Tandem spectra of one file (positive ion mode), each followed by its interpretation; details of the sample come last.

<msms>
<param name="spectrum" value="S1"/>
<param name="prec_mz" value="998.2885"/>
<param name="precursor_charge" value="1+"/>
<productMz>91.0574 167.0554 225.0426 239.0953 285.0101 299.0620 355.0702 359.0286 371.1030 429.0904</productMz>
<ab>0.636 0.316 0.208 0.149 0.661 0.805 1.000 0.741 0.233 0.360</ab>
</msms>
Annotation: Likely siloxane background ion. It comes off at 362 s.

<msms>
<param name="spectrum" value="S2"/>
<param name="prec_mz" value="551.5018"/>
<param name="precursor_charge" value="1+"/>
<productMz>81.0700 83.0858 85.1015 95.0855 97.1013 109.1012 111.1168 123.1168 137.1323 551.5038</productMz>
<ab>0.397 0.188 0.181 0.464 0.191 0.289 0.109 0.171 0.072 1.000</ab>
<assignment>"C6H9+" "C6H11+" "C6H13+" "C7H11+" "C7H13+" "C8H13+" "C8H15+" "C9H15+" "C10H17+" "C35H67O4+ (precursor)"</assignment>
</msms>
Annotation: Ion formula probably C35H67O4+. It comes off at 362 s.

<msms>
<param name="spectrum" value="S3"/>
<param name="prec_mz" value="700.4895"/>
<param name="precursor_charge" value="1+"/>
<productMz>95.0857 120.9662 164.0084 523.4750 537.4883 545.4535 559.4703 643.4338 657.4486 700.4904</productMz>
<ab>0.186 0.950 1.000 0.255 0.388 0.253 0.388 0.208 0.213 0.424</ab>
<assignment>"C7H11+" "" "C2H8NNaO4P+" "C33H63O4+ loss of C3H9NNaO4P" "" "C33H62NaO4+ loss of C3H10NO4P" "C34H64NaO4+ loss of C2H8NO4P" "" "C34H67NaO8P+ loss of C2H5N" "C36H72NNaO8P+ (precursor)"</assignment>
</msms>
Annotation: C36H72NNaO8P+; most likely C36H72NO8P as [M+Na]+. No structure assigned. It comes off at 365 s.
Candidates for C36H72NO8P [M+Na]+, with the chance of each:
- CCCCCCCCCCCCCCC(=O)OCC(COP(=O)(O)OCCNC)OC(=O)CCCCCCCCCCCCCC, p=30%
- CCCCCCCCCCCCCCC(=O)OCC(COP(=O)(O)OCCCN)OC(=O)CCCCCCCCCCCCCC, p=4%
- none of these, p=66%

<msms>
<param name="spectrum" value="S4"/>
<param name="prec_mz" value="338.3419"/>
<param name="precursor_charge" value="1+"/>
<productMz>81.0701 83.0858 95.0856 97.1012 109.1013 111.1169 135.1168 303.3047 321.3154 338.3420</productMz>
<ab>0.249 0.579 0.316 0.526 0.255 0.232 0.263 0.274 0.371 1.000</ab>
<assignment>"C6H9+" "C6H11+" "C7H11+" "C7H13+" "C8H13+" "C8H15+" "C10H15+" "C22H39+ loss of H2O + NH3" "C22H41O+ loss of NH3" "C22H44NO+ (precursor)"</assignment>
</msms>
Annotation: C22H44NO+; most likely C22H43NO as [M+H]+. No structure assigned. It comes off at 371 s.

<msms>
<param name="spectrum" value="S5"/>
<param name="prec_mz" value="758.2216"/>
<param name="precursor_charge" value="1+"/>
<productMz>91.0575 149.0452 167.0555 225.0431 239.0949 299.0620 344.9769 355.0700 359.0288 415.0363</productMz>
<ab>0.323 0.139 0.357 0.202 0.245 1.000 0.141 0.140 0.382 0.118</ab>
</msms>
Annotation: Likely siloxane background ion. It comes off at 373 s.

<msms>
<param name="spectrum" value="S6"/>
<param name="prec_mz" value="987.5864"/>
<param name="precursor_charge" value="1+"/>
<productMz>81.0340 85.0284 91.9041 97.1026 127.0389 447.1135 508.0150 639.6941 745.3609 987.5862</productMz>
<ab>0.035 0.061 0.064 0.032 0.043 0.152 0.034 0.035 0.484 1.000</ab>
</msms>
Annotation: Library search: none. No formula scored well. Fragments with one fitting formula: 85.0284 C4H5O2+, 81.0340 C5H5O+. It comes off at 378 s.

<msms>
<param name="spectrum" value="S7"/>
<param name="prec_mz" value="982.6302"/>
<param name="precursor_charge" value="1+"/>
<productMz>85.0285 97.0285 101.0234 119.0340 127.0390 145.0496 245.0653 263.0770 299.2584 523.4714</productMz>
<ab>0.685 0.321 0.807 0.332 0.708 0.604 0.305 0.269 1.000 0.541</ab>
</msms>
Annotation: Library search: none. No formula scored well. Fragments with one fitting formula: 127.0390 C6H7O3+, 101.0234 C4H5O3+, 97.0285 C5H5O2+, 85.0285 C4H5O2+. It comes off at 378 s.

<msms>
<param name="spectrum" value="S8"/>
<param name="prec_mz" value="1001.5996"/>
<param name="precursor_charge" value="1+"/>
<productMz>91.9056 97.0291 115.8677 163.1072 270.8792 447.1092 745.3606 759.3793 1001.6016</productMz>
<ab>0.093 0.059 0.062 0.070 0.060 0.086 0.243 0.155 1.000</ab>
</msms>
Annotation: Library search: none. No formula scored well. Fragments with one fitting formula: 163.1072 C6H15N2O3+, 97.0291 C5H5O2+. It comes off at 388 s.

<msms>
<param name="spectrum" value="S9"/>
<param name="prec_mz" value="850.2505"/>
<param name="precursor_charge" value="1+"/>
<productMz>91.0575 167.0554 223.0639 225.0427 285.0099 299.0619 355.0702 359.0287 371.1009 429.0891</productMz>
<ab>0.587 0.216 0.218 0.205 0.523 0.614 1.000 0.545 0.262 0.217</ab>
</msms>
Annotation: Likely siloxane background ion. It comes off at 396 s.

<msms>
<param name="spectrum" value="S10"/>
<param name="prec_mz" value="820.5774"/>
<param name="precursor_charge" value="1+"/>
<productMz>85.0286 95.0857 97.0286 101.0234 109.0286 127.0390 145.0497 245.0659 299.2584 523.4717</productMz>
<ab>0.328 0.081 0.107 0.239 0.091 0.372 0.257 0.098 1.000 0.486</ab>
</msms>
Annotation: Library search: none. No formula scored well. Fragments with one fitting formula: 127.0390 C6H7O3+, 109.0286 C6H5O2+, 101.0234 C4H5O3+, 97.0286 C5H5O2+, 95.0857 C7H11+, 85.0286 C4H5O2+. It comes off at 397 s.

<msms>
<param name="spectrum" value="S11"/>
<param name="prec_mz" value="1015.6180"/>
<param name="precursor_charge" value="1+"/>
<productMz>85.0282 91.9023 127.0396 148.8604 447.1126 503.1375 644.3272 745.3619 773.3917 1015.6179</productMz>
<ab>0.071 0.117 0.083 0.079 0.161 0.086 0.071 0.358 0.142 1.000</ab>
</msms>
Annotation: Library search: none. No formula scored well. Fragments with one fitting formula: 127.0396 C6H7O3+, 85.0282 C4H5O2+. It comes off at 402 s.

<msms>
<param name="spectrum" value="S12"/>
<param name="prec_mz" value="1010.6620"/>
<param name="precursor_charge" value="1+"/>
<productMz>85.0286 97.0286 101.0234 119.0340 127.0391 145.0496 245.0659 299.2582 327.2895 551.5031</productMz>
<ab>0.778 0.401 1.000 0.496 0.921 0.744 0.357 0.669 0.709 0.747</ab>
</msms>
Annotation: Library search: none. No formula scored well. Fragments with one fitting formula: 127.0391 C6H7O3+, 101.0234 C4H5O3+, 97.0286 C5H5O2+, 85.0286 C4H5O2+. It comes off at 402 s.

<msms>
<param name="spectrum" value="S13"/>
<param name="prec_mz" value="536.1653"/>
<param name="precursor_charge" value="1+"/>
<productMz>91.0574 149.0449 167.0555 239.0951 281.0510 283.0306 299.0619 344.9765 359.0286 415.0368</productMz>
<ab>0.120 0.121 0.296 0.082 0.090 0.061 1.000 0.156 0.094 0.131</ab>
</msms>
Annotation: Likely siloxane background ion. It comes off at 403 s.

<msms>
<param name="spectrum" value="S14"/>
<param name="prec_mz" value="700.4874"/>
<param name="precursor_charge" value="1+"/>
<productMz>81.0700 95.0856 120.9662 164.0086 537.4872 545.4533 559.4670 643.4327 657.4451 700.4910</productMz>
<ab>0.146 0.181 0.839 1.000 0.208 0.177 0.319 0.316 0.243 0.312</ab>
<assignment>"C6H9+" "C7H11+" "" "C2H8NNaO4P+" "" "C33H62NaO4+ loss of C3H10NO4P" "" "C33H65NaO8P+ loss of C3H7N" "C34H67NaO8P+ loss of C2H5N" "C36H72NNaO8P+ (precursor)"</assignment>
</msms>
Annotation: C36H72NNaO8P+; most likely C36H72NO8P as [M+Na]+. No structure assigned. It comes off at 406 s.
Candidates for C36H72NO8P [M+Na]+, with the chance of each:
- CCCCCCCCCCCCCCC(=O)OCC(COP(=O)(O)OCCNC)OC(=O)CCCCCCCCCCCCCC, p=30%
- CCCCCCCCCCCCCCC(=O)OCC(COP(=O)(O)OCCCN)OC(=O)CCCCCCCCCCCCCC, p=4%
- none of these, p=66%

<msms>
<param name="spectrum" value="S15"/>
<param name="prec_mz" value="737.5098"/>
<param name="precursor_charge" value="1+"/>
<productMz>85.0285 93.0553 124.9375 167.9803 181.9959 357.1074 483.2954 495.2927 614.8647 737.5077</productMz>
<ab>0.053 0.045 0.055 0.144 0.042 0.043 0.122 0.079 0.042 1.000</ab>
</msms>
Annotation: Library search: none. No formula scored well. Fragments with one fitting formula: 93.0553 C3H9O3+, 85.0285 C4H5O2+. It comes off at 407 s.

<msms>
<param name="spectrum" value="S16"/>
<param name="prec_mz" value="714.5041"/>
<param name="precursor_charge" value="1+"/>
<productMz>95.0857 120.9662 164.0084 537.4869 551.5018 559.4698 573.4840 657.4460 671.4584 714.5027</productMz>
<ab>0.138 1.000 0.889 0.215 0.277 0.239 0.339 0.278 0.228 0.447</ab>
<assignment>"C7H11+" "" "C2H8NNaO4P+" "" "" "" "C35H66NaO4+ loss of C2H8NO4P" "C34H67NaO8P+ loss of C3H7N" "" "C37H74NNaO8P+ (precursor)"</assignment>
</msms>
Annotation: Ion formula C37H74NNaO8P+; adduct and structure open. Class: Glycerophospholipids. It comes off at 410 s.

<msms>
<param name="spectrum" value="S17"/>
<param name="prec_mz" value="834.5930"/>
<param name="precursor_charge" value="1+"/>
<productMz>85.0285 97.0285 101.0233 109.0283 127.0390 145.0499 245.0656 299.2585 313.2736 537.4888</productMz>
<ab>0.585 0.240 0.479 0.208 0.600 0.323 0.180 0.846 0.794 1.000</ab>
<assignment>"C4H5O2+" "C5H5O2+" "C4H5O3+" "C6H5O2+" "C6H7O3+" "C6H9O4+" "C10H13O7+" "C18H35O3+" "C19H37O3+" "C34H65O4+"</assignment>
</msms>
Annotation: Ion formula probably C44H84NO13+. It comes off at 412 s.

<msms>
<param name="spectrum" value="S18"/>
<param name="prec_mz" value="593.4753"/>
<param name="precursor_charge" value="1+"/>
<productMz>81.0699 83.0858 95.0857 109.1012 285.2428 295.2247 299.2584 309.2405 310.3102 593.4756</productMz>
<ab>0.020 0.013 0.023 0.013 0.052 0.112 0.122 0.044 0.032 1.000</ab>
<assignment>"C6H9+" "C6H11+" "C7H11+" "C8H13+" "C17H33O3+" "C16H32NaO3+" "C18H35O3+" "C17H34NaO3+" "" "C34H66NaO6+ (precursor)"</assignment>
</msms>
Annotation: Ion formula probably C34H66NaO6+. It comes off at 425 s.

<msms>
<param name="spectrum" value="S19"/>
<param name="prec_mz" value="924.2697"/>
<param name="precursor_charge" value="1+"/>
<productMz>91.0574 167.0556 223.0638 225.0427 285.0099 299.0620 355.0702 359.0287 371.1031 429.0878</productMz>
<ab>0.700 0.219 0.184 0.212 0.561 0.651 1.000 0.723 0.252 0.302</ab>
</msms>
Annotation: Likely siloxane background ion. It comes off at 427 s.

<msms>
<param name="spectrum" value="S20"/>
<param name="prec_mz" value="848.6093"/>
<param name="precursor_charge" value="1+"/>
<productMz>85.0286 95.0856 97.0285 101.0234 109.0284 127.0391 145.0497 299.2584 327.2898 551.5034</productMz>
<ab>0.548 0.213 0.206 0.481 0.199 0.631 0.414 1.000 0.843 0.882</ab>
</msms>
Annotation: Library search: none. No formula scored well. Fragments with one fitting formula: 127.0391 C6H7O3+, 101.0234 C4H5O3+, 97.0285 C5H5O2+, 95.0856 C7H11+, 85.0286 C4H5O2+. It comes off at 429 s.

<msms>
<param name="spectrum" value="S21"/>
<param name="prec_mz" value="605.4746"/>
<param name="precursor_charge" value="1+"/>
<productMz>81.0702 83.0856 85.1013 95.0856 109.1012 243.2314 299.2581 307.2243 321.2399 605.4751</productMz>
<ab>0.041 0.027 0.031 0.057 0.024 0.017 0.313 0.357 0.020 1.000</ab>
<assignment>"C6H9+" "C6H11+" "C6H13+" "C7H11+" "C8H13+" "C15H31O2+" "C18H35O3+" "C17H32NaO3+" "C18H34NaO3+" "C35H66NaO6+ (precursor)"</assignment>
</msms>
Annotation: Ion formula probably C35H66NaO6+. It comes off at 430 s.

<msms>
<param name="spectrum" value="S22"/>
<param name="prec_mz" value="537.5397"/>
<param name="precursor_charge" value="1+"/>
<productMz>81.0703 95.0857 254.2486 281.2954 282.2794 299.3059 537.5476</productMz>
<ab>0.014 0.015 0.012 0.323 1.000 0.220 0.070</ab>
<assignment>"" "" "" "C18H37N2+" "C18H36NO+" "C18H39N2O+" ""</assignment>
</msms>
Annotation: Likely N-[2-(hexadecanoylamino)ethyl]hexadecanamide, CCCCCCCCCCCCCCCC(=O)NCCNC(=O)CCCCCCCCCCCCCCC or a close isomer (C34H68N2O2, [M+H]+). It comes off at 434 s.
Candidates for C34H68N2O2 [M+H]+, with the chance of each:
- N-[2-(hexadecanoylamino)ethyl]hexadecanamide, CCCCCCCCCCCCCCCC(=O)NCCNC(=O)CCCCCCCCCCCCCCC, p=73%
- 2-hexyl-N-[2-(2-hexyldecanoylamino)ethyl]decanamide, CCCCCCCCC(CCCCCC)C(=O)NCCNC(=O)C(CCCCCC)CCCCCCCC, p=4%
- none of these, p=23%

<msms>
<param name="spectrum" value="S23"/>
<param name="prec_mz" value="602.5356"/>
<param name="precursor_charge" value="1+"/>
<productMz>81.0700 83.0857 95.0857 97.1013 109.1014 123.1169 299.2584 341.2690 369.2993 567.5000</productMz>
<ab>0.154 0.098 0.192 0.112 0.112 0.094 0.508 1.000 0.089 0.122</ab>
<assignment>"C6H9+" "C6H11+" "C7H11+" "C7H13+" "C8H13+" "C9H15+" "C18H35O3+" "" "" "C35H67O5+ loss of H2O + NH3"</assignment>
</msms>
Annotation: C35H72NO6+; most likely C35H68O6 as [M+NH4]+. No structure assigned. It comes off at 434 s.

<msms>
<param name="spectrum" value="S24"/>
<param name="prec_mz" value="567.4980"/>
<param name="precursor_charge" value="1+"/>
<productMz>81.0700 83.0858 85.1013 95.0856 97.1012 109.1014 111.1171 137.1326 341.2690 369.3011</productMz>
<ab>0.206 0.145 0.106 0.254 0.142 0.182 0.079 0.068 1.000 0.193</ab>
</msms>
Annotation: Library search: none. Candidate ion formulas, none certain: C35H67O5+, score 0.84. If right, neutral C35H66O5, [M+H]+. Assuming C35H67O5+: fragment formulas: 369.3011 C22H41O4+, 341.2690 C20H37O4+, 137.1326 C10H17+, 111.1171 C8H15+, 109.1014 C8H13+, 97.1012 C7H13+, 95.0856 C7H11+, 85.1013 C6H13+, 83.0858 C6H11+, 81.0700 C6H9+. It comes off at 437 s.

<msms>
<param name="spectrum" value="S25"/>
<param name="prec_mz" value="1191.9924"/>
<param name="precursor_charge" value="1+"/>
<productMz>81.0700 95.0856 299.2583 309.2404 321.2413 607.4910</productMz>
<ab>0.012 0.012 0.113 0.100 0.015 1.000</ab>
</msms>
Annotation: Ion formula C70H136NaO12+; adduct and structure open. Another ion of the same compound would help confirm this. Much of the strong signal is not assigned to this ion. It comes off at 443 s.

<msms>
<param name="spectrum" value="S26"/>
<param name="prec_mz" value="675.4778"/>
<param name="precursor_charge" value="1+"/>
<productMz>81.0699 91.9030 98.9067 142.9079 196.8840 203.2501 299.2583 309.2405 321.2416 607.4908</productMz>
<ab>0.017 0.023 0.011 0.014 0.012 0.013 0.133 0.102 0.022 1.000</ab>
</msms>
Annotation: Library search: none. Candidate ion formulas, none certain: C38H68NaO8+, score 0.23. It comes off at 443 s.

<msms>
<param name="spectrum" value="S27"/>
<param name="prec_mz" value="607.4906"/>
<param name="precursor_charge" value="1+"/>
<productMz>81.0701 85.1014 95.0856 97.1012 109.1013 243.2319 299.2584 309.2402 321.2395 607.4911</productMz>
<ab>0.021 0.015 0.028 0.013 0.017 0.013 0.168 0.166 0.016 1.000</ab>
<assignment>"C6H9+" "C6H13+" "C7H11+" "C7H13+" "C8H13+" "C15H31O2+" "C18H35O3+" "C17H34NaO3+" "C18H34NaO3+" "C35H68NaO6+ (precursor)"</assignment>
</msms>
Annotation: C35H68NaO6+; most likely C35H68O6 as [M+Na]+. No structure assigned. It comes off at 444 s.

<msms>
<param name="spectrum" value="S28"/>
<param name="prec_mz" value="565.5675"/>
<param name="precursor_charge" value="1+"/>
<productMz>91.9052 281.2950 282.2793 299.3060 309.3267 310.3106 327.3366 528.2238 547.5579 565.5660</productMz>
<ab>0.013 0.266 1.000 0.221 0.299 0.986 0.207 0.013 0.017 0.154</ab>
<assignment>"" "C18H37N2+" "C18H36NO+" "C18H39N2O+" "C20H41N2+" "C20H40NO+" "C20H43N2O+" "" "" "C36H73N2O2+ (precursor)"</assignment>
</msms>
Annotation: [M+H]+ of C36H72N2O2; a weak lead is N-[2-(hexadecanoylamino)ethyl]octadecanamide, CCCCCCCCCCCCCCCCCC(=O)NCCNC(=O)CCCCCCCCCCCCCCC or something close to it. It comes off at 448 s.
Candidates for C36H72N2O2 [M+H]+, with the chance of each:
- N-[2-(hexadecanoylamino)ethyl]octadecanamide, CCCCCCCCCCCCCCCCCC(=O)NCCNC(=O)CCCCCCCCCCCCCCC, p=64%
- none of these, p=36%

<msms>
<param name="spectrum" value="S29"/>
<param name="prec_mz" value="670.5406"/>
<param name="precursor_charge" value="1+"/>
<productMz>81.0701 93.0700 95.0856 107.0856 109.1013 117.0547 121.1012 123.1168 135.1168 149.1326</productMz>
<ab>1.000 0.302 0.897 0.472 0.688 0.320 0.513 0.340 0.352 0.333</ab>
<assignment>"C6H9+" "C7H9+" "C7H11+" "C8H11+" "C8H13+" "C5H9O3+" "C9H13+" "C9H15+" "C10H15+" "C11H17+"</assignment>
</msms>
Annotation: [M+NH4]+ of C42H68O5, probably CC(=O)OCC(COCC=C(C)CCC=C(C)CCC=C(C)CCC=C(C)CCC=C(C)CCC=C(C)CCC=C(C)C)OC(C)=O. It comes off at 451 s.
Candidates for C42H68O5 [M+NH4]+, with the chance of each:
- CC(=O)OCC(COCC=C(C)CCC=C(C)CCC=C(C)CCC=C(C)CCC=C(C)CCC=C(C)CCC=C(C)C)OC(C)=O, p=76%
- none of these, p=24%

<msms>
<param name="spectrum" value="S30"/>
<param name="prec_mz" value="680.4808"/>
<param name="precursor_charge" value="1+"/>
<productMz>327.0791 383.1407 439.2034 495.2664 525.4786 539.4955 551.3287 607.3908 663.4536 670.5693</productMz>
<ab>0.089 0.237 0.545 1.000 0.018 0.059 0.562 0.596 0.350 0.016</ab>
<assignment>"" "C22H24O4P+" "C26H32O4P+" "C30H40O4P+ loss of C12H27N" "" "" "C34H48O4P+ loss of C8H19N" "C38H56O4P+ loss of C4H11N" "C42H64O4P+ loss of NH3" ""</assignment>
</msms>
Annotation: [M+NH4]+ of C42H63O4P, probably Tris(2,4-di-tert-butylphenyl)phosphate, CC(C)(C)c1ccc(OP(=O)(Oc2ccc(C(C)(C)C)cc2C(C)(C)C)Oc2ccc(C(C)(C)C)cc2C(C)(C)C)c(C(C)(C)C)c1. It comes off at 452 s.
Candidates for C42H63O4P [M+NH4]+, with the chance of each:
- Tris(2,4-di-tert-butylphenyl)phosphate, CC(C)(C)c1ccc(OP(=O)(Oc2ccc(C(C)(C)C)cc2C(C)(C)C)Oc2ccc(C(C)(C)C)cc2C(C)(C)C)c(C(C)(C)C)c1, p=84%
- none of these, p=16%

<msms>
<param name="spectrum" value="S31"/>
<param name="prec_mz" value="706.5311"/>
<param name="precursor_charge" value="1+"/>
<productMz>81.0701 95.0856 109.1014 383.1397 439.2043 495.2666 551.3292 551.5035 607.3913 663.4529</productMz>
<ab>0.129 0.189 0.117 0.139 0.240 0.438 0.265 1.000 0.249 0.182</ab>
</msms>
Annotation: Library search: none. No formula scored well. Fragments with one fitting formula: 109.1014 C8H13+, 95.0856 C7H11+, 81.0701 C6H9+. It comes off at 452 s.

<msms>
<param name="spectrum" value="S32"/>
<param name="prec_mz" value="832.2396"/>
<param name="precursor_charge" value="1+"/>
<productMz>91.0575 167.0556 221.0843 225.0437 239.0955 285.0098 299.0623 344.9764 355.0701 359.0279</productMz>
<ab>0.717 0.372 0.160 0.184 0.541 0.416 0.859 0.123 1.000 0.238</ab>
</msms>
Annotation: Likely siloxane background ion. It comes off at 452 s.

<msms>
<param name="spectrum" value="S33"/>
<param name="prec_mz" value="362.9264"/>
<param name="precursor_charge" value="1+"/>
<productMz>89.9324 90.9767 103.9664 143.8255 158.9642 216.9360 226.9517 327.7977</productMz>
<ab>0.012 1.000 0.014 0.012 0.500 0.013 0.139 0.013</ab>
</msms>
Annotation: Reads as salt cluster ion (C5H5O10Na6+). It comes off at 452 s.

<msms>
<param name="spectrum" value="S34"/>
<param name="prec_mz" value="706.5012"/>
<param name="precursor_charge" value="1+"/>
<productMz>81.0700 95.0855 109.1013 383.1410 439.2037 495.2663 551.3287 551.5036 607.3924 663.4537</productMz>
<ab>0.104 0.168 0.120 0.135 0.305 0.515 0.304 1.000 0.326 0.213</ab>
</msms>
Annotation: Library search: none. No formula scored well. Fragments with one fitting formula: 109.1013 C8H13+, 95.0855 C7H11+, 81.0700 C6H9+. It comes off at 456 s.

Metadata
Organism: Bacillus subtilis
Mass spectrometer: Q Exactive
Study: Bacillus-Fungus interaction IV
Repository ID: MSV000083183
